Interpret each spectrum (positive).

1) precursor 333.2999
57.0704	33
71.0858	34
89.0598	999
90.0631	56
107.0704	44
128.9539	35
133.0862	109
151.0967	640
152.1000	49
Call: Likely 2-[2-(2-tridecoxyethoxy)ethoxy]ethanol, CCCCCCCCCCCCCOCCOCCOCCO or a close isomer (C19H40O4, [M+H]+). tR 6.3 min.
Annotated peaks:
- 107.0704 C4H11O3+
- 151.0967 C6H15O4+ (loss of C13H26)
Chance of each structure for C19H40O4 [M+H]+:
- 2-[2-(2-tridecoxyethoxy)ethoxy]ethanol, CCCCCCCCCCCCCOCCOCCOCCO (70%)
- something else (30%)

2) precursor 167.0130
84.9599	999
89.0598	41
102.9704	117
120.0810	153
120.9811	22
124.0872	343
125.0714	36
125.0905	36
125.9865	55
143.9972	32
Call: Reads as calcium adduct ion (CaC5H7N2O2+). tR 6.3 min.

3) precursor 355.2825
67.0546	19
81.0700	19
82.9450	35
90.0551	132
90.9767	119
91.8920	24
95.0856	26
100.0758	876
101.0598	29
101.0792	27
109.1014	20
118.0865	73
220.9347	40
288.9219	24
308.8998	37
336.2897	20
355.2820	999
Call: Ion formula C19H40NaO4+; adduct and structure open. This ion alone may not settle the call. Some main peaks are unassigned, so the spectrum may be mixed. tR 6.3 min.

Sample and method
Organism: Homo sapiens
Mass spectrometer: Q Exactive
Study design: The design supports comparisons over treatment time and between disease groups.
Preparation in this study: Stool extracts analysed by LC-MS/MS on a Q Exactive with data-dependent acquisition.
Time: week 2
Clinical group: Crohn's disease
Material: feces
Dataset: Untargeted Metabolomics Samples UCSD
Tags: untargeted metabolomics, LCMS
